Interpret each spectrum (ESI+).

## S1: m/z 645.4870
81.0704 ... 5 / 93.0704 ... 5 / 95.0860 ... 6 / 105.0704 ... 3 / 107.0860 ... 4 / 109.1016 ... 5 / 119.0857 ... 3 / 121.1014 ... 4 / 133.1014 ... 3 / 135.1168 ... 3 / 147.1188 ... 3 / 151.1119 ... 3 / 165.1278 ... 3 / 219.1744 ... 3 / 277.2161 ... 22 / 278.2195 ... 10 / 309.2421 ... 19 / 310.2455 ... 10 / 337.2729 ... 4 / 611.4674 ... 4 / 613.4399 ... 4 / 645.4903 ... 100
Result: By mass alone: 165.1278 C11H17O+, 151.1119 C10H15O+, 135.1168 C10H15+, 133.1014 C10H13+, 121.1014 C9H13+, 119.0857 C9H11+, 109.1016 C8H13+, 107.0860 C8H11+, 105.0704 C8H9+, 95.0860 C7H11+, 93.0704 C7H9+, 81.0704 C6H9+. It comes off at 6.3 min.

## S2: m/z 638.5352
81.0706 ... 33 C6H9+ / 83.0863 ... 18 C6H11+ / 89.0602 ... 44 / 93.0703 ... 21 C7H9+ / 95.0861 ... 36 C7H11+ / 107.0860 ... 17 C8H11+ / 109.1027 ... 28 / 119.0857 ... 16 C9H11+ / 121.1029 ... 25 / 133.0860 ... 23 / 133.1031 ... 17 / 135.1169 ... 22 C10H15+ / 137.0962 ... 17 C9H13O+ / 151.1117 ... 57 C10H15O+ / 267.1939 ... 16 / 277.2159 ... 100 C18H29O2+ / 278.2191 ... 28 / 291.1959 ... 24 C18H27O3+ / 293.2109 ... 82 C18H29O3+ / 295.2266 ... 89 C18H31O3+ / 296.2304 ... 26 / 493.3885 ... 18 C30H53O5+ (loss of C8H19NO)
Result: Ion formula probably C38H72NO6+. It comes off at 6.3 min.

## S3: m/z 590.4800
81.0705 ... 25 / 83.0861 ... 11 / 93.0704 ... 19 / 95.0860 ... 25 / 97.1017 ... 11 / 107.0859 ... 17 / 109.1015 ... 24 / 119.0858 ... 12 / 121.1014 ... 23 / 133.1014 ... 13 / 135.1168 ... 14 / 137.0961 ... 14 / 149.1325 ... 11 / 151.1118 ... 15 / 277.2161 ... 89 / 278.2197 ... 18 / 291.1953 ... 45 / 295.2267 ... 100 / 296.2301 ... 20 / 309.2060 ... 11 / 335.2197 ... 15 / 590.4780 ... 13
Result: By mass alone: 151.1118 C10H15O+, 149.1325 C11H17+, 137.0961 C9H13O+, 135.1168 C10H15+, 133.1014 C10H13+, 121.1014 C9H13+, 119.0858 C9H11+, 109.1015 C8H13+, 107.0859 C8H11+, 97.1017 C7H13+, 95.0860 C7H11+, 93.0704 C7H9+, 83.0861 C6H11+, 81.0705 C6H9+. Ranked ion formulas (unconfirmed): C36H64NO5+ (87% of fragment height). It comes off at 6.3 min.

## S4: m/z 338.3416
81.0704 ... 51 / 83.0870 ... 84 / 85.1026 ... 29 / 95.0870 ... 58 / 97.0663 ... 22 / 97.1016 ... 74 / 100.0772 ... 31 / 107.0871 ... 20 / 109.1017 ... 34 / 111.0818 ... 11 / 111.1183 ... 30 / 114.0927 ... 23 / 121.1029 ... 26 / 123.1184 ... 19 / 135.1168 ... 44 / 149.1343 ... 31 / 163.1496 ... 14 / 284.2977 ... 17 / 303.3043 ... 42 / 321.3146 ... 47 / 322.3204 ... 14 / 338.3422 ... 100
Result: The ion is C22H44NO+. A better scan would help confirm this. It comes off at 6.2 min.

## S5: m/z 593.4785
81.0705 ... 13 C6H9+ / 83.0861 ... 8 C6H11+ / 93.0705 ... 11 C7H9+ / 95.0860 ... 21 C7H11+ / 97.1017 ... 8 C7H13+ / 99.0808 ... 14 C6H11O+ / 107.0858 ... 7 C8H11+ / 109.1015 ... 14 C8H13+ / 111.0444 ... 13 C6H7O2+ / 119.0859 ... 7 C9H11+ / 121.1013 ... 10 C9H13+ / 133.1012 ... 8 C10H13+ / 135.1168 ... 10 C10H15+ / 137.0962 ... 7 C9H13O+ / 151.1117 ... 83 C10H15O+ / 152.1151 ... 10 / 177.1273 ... 13 C12H17O+ / 275.2010 ... 9 C18H27O2+ / 277.2161 ... 18 C18H29O2+ / 293.2108 ... 100 C18H29O3+ / 294.2143 ... 24 / 295.2263 ... 10 C18H31O3+
Result: Ion formula probably C36H65O6+. This ion alone may not settle the call. Estimated probability 0.72. It comes off at 6.2 min.

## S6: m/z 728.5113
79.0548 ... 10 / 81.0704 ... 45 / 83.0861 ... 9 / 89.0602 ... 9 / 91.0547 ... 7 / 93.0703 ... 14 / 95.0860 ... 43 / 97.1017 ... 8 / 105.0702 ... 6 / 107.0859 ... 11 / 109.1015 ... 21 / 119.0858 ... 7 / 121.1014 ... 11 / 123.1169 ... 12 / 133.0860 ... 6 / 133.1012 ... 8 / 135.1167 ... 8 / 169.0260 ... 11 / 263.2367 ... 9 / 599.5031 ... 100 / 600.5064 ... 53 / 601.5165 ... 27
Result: By mass alone: 135.1167 C10H15+, 133.1012 C10H13+, 133.0860 C6H13O3+, 123.1169 C9H15+, 121.1014 C9H13+, 119.0858 C9H11+, 109.1015 C8H13+, 107.0859 C8H11+, 105.0702 C8H9+, 97.1017 C7H13+, 95.0860 C7H11+, 93.0703 C7H9+, 91.0547 C7H7+, 89.0602 C4H9O2+, 83.0861 C6H11+, 81.0704 C6H9+, 79.0548 C6H7+. It comes off at 6.3 min.

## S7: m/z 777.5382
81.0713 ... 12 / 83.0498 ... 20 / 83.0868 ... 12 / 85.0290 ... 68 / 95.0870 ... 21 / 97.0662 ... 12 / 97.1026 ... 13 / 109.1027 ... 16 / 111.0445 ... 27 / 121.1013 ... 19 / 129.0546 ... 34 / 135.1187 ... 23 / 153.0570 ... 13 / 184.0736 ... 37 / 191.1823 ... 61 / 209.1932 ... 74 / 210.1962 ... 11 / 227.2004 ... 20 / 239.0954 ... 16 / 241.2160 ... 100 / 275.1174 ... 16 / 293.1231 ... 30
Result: By mass alone: 121.1013 C9H13+, 111.0445 C6H7O2+, 85.0290 C4H5O2+, 83.0498 C5H7O+. It comes off at 6.2 min.

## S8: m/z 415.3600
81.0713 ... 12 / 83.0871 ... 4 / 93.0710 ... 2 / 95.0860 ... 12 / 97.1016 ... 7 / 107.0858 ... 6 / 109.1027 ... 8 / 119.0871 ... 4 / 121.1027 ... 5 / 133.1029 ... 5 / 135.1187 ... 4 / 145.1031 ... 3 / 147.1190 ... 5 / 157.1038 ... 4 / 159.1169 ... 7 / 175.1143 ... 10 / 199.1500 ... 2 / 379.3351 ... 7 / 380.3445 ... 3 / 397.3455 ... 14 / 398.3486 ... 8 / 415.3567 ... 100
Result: By mass alone: 159.1169 C12H15+, 107.0858 C8H11+, 97.1016 C7H13+, 95.0860 C7H11+. It comes off at 6.2 min.

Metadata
Species: Zea mays
MS platform: Q-Exactive
Study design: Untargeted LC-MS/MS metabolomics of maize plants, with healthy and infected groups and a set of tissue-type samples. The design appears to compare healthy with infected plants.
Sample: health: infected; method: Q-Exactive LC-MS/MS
Data set: 3D-Maize I
Keywords: Maize, Metabolomics, LC-MS/MS
Repository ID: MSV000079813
